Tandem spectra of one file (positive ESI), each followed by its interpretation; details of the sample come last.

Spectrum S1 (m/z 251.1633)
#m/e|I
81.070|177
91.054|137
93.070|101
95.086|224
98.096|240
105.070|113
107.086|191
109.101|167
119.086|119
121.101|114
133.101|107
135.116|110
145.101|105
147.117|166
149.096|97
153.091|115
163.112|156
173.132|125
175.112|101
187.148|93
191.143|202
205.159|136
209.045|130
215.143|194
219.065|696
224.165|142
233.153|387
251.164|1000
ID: Likely formula C15H22O3 ([M+H]+, ion C15H23O3+). Confidence 0.71. Observed at 9.3 min.
Annotated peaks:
251.164 precursor
233.153 C15H21O2+
215.143 C15H19O+
205.159 C14H21O+
191.143 C13H19O+
187.148 C14H19+
175.112 C12H15O+
173.132 C13H17+
163.112 C11H15O+
153.091 C9H13O2+
149.096 C10H13O+
147.117 C11H15+
145.101 C11H13+
135.116 C10H15+
133.101 C10H13+
121.101 C9H13+
119.086 C9H11+
109.101 C8H13+
107.086 C8H11+
105.070 C8H9+
95.086 C7H11+
93.070 C7H9+
91.054 C7H7+
81.070 C6H9+

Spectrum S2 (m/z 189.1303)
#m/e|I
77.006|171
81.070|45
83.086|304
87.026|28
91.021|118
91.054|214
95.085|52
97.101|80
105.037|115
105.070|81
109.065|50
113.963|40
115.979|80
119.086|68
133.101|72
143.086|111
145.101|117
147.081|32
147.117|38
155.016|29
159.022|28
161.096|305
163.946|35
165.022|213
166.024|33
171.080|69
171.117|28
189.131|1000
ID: Composition C10H21OS+; not identified further. Observed at 9.3 min.

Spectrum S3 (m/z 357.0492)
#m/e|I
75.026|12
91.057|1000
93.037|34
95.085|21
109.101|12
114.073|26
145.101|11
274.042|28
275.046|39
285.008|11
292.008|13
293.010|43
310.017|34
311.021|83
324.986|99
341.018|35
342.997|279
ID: Tentative formulas, best first: C12H13N4O7S+ (64% of fragment height). Observed at 9.3 min.
